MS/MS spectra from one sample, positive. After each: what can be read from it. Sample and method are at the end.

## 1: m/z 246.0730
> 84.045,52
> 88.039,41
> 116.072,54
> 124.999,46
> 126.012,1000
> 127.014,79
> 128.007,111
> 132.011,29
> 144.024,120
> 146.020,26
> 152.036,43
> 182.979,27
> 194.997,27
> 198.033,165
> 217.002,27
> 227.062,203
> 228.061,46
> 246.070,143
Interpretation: Reads as iron adduct ion (FeC10H22OS+). Estimated probability 0.53. Retention time: 0.6 min.

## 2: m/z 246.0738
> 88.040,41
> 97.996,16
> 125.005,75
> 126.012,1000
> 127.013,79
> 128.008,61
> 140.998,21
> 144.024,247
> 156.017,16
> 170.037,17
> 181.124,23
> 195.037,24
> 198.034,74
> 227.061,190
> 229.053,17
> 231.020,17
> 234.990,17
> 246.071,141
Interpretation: Reads as iron adduct ion (FeC10H22OS+). Estimated probability 0.53. Retention time: 0.6 min.

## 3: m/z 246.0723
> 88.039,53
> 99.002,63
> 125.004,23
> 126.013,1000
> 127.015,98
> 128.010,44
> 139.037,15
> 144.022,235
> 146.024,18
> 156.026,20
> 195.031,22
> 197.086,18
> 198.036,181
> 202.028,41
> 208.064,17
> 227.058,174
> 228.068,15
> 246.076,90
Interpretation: Reads as iron adduct ion (FeC10H22OS+). Estimated probability 0.53. Retention time: 0.6 min.

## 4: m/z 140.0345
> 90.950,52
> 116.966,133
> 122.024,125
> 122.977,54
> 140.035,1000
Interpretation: Ion formula probably C6H6NO3+. Retention time: 0.6 min.

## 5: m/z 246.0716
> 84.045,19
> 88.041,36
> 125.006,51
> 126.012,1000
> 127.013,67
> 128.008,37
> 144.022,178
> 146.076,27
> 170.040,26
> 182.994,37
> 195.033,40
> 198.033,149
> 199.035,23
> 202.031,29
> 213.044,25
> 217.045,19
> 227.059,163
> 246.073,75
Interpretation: Reads as iron adduct ion (FeC10H22OS+). Estimated probability 0.53. Retention time: 0.6 min.

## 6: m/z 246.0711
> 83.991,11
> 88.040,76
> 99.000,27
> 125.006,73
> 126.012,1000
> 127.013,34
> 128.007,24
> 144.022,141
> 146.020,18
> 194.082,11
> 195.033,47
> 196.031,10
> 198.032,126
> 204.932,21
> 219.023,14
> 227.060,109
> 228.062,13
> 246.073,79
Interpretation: Reads as iron adduct ion (FeC10H22OS+). Estimated probability 0.53. Retention time: 0.7 min.

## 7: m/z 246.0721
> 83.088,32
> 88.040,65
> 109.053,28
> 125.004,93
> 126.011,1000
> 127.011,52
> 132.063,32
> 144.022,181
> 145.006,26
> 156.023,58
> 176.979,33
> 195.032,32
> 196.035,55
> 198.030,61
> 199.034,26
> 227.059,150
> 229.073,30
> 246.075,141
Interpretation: Reads as iron adduct ion (FeC10H22OS+). Estimated probability 0.53. Retention time: 0.7 min.

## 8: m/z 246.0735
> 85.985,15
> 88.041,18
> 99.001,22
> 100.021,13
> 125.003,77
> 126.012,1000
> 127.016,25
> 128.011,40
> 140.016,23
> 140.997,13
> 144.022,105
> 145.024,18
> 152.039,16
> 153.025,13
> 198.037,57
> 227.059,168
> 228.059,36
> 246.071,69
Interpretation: Reads as iron adduct ion (FeC10H22OS+). Estimated probability 0.53. Retention time: 0.9 min.

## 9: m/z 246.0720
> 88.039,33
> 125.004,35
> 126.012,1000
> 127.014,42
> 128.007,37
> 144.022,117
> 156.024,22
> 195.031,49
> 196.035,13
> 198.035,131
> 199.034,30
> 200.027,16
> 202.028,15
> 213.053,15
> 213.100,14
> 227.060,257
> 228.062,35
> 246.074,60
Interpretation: Reads as iron adduct ion (FeC10H22OS+). Estimated probability 0.53. Retention time: 0.9 min.

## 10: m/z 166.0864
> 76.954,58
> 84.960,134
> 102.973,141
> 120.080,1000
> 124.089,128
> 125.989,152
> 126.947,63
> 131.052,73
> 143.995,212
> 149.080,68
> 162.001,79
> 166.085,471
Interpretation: [M+H]+ of C9H11NO2, probably Phenylalanine, NC(Cc1ccccc1)C(=O)O. Class: Carboxylic acids and derivatives. This scan alone may not settle the call. Estimated probability 0.87. Retention time: 1.0 min.
Chance of each structure for C9H11NO2 [M+H]+: 87% Phenylalanine, NC(Cc1ccccc1)C(=O)O; 13% none of these
Assigned peaks: m/z 120.080 C8H10N+ phenylalanine immonium; m/z 166.085 precursor

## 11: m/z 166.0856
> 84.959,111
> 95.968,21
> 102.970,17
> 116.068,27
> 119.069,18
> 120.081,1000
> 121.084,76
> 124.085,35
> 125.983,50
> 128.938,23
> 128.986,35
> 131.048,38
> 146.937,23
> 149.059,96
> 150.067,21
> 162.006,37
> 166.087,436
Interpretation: [M+H]+ of C9H11NO2, probably Phenylalanine, NC(Cc1ccccc1)C(=O)O. Class: Carboxylic acids and derivatives. This scan alone may not settle the call. Estimated probability 0.81. Retention time: 1.0 min.
Chance of each structure for C9H11NO2 [M+H]+: 81% Phenylalanine, NC(Cc1ccccc1)C(=O)O; 19% none of these
Assigned peaks: m/z 120.081 C8H10N+ phenylalanine immonium; m/z 149.059 C9H9O2+ (loss of NH3); m/z 166.087 precursor

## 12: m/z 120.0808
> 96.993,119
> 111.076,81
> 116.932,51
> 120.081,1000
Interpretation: Ion formula probably C8H10N+. Retention time: 1.0 min.

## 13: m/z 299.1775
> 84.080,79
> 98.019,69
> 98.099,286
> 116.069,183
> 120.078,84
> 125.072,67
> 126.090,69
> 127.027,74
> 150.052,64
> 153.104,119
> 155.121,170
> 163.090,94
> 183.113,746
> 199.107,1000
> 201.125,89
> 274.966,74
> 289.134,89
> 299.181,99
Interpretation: Low-mass fragments fit 125.072 C6H9N2O+, 84.080 C5H10N+. No confident formula. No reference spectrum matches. Retention time: 2.0 min.

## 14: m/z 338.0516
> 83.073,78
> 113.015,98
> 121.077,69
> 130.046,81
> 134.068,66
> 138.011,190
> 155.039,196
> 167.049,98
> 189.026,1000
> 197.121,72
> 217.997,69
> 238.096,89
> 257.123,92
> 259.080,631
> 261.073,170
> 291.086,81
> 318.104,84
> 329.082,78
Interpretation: [M+H]+ of C8H15N7O2S3; best candidate, uncertain: famotidine, NC(N)=Nc1nc(CSCCC(N)=NS(N)(=O)=O)cs1. Class: Azoles. Estimated probability 0.58. Retention time: 2.1 min.
Chance of each structure for C8H15N7O2S3 [M+H]+: 58% famotidine, NC(N)=Nc1nc(CSCCC(N)=NS(N)(=O)=O)cs1; 3% NOS(=O)N=C(N)CCSCc1csc(N=C(N)N)n1; 39% none of these
Assigned peaks: m/z 138.011 C5H4N3S+; m/z 155.039 C5H7N4S+; m/z 189.026 C5H9N4S2+; m/z 259.080 C8H15N6S2+ (loss of HNO2S)

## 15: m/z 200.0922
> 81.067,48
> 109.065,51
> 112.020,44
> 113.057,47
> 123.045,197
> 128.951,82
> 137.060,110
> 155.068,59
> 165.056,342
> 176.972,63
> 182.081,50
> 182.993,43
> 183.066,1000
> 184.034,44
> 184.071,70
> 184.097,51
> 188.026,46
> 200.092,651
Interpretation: Ion formula probably C9H14NO4+. Another ion of the same compound would help confirm this. Estimated probability 0.61. Retention time: 2.1 min.
Assigned peaks: m/z 109.065 C7H9O+ (loss of C2H5NO3); m/z 137.060 C8H9O2+ (loss of CH5NO2); m/z 182.081 C9H12NO3+ (loss of H2O); m/z 183.066 C9H11O4+ (loss of NH3); m/z 200.092 precursor

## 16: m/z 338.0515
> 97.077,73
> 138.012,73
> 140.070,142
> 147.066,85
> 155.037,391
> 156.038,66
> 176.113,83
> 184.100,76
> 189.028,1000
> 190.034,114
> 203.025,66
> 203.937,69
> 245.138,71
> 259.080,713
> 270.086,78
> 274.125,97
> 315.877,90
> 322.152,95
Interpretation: [M+H]+ of C8H15N7O2S3; best candidate, uncertain: famotidine, NC(N)=Nc1nc(CSCCC(N)=NS(N)(=O)=O)cs1. Class: Azoles. Estimated probability 0.58. Retention time: 2.1 min.
Chance of each structure for C8H15N7O2S3 [M+H]+: 58% famotidine, NC(N)=Nc1nc(CSCCC(N)=NS(N)(=O)=O)cs1; 3% NOS(=O)N=C(N)CCSCc1csc(N=C(N)N)n1; 39% none of these
Assigned peaks: m/z 97.077 C5H9N2+; m/z 138.012 C5H4N3S+; m/z 147.066 C7H7N4+; m/z 176.113 C5H14N5O2+; m/z 259.080 C8H15N6S2+ (loss of HNO2S)

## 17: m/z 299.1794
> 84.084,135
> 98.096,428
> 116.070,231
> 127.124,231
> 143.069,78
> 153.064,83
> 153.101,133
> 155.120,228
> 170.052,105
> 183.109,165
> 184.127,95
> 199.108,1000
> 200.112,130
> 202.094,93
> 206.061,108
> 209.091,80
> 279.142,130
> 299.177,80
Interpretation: Low-mass fragments fit 127.124 C7H15N2+, 116.070 C5H10NO2+, 98.096 C6H12N+. No confident formula. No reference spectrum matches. Retention time: 2.1 min.

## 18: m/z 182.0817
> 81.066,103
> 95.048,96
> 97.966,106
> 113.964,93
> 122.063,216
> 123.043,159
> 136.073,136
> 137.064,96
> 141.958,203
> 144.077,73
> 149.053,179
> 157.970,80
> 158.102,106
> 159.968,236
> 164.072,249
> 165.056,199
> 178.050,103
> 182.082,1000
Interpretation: Ion formula probably C9H12NO3+. Retention time: 2.1 min.

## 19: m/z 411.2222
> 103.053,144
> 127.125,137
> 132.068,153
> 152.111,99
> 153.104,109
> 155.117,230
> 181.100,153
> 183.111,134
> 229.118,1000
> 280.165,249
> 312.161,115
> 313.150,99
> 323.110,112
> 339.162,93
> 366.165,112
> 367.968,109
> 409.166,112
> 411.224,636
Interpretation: Precursor loses C2H7N to 366.165. Low-mass fragments fit 103.053 C8H7+. No confident formula. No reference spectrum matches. Retention time: 2.1 min.

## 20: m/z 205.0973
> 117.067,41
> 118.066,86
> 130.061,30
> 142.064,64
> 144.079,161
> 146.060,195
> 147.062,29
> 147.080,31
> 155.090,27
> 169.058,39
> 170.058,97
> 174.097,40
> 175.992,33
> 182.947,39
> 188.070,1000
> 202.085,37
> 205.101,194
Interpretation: [M+H]+ of C11H12N2O2, probably Tryptophan, NC(Cc1c[nH]c2ccccc12)C(=O)O. Class: Indoles and derivatives. This scan alone may not settle the call. Estimated probability 0.87. Retention time: 2.1 min.
Chance of each structure for C11H12N2O2 [M+H]+: 87% Tryptophan, NC(Cc1c[nH]c2ccccc12)C(=O)O; 13% none of these
Assigned peaks: m/z 146.060 C9H8NO+ (loss of C2H5NO); m/z 188.070 C11H10NO2+ (loss of NH3)

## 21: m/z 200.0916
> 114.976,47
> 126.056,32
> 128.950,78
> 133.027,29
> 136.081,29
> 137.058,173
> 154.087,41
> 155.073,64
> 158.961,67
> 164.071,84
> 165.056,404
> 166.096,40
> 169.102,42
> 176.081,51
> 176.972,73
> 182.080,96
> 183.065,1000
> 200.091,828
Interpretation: Composition C9H14NO4+; not identified further. This scan alone may not settle the call. Estimated probability 0.97. Retention time: 2.1 min.
Assigned peaks: m/z 164.071 C9H10NO2+ (loss of 2 H2O); m/z 182.080 C9H12NO3+ (loss of H2O); m/z 183.065 C9H11O4+ (loss of NH3); m/z 200.091 precursor

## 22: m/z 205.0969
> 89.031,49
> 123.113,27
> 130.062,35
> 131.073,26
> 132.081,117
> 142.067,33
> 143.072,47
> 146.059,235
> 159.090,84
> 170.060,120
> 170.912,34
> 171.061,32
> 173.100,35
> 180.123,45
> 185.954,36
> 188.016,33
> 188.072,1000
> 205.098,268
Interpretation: Composition C11H13N2O2+; not identified further. This scan alone may not settle the call. Retention time: 2.1 min.

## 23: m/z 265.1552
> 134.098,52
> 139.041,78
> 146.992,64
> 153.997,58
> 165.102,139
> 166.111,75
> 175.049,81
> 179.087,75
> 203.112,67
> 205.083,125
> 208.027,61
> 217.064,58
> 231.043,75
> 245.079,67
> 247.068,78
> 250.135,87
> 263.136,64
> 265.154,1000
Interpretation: Composition C14H21N2O3+; not identified further. This scan alone may not settle the call. Retention time: 2.2 min.

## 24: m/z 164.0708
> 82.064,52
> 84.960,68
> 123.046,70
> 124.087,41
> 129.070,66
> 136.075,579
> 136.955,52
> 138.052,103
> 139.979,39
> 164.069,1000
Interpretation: C9H10NO2+; most likely C9H9NO2 as [M+H]+. No structure assigned. Estimated probability 0.87. Retention time: 2.3 min.
Chance of each structure for C9H9NO2 [M+H]+: 19% 5-hydroxy-2,3-dihydroindole-1-carbaldehyde, O=CN1CCc2cc(O)ccc21; 8% 3,4-dihydro-2H-pyrano[3,2-c]pyridine-8-carbaldehyde, O=Cc1cncc2c1OCCC2; 4% 6-acetyl-4-methylpyridine-3-carbaldehyde, CC(=O)c1cc(C)c(C=O)cn1; 69% none of these
Assigned peaks: m/z 136.075 C8H10NO+ (loss of CO); m/z 164.069 precursor

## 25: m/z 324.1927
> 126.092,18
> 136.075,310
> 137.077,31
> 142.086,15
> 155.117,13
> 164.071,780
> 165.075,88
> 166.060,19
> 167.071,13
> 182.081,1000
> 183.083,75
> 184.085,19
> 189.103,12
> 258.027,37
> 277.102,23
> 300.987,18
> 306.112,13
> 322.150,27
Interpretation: Ion formula probably C16H26N3O4+. Estimated probability 0.76. Retention time: 2.3 min.
Assigned peaks: m/z 136.075 C8H10NO+; m/z 164.071 C9H10NO2+; m/z 182.081 C9H12NO3+

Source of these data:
Sample origin: Homo sapiens
Mass spectrometer: maXis impact HD
Study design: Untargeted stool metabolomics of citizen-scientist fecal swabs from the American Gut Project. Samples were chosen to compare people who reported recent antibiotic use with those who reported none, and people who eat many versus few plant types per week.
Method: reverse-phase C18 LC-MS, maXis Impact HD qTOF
Material: stool (fecal swab)
Extract: 90% ethanol-water
Project: American Gut Phase 1 - Metabolomics
Repository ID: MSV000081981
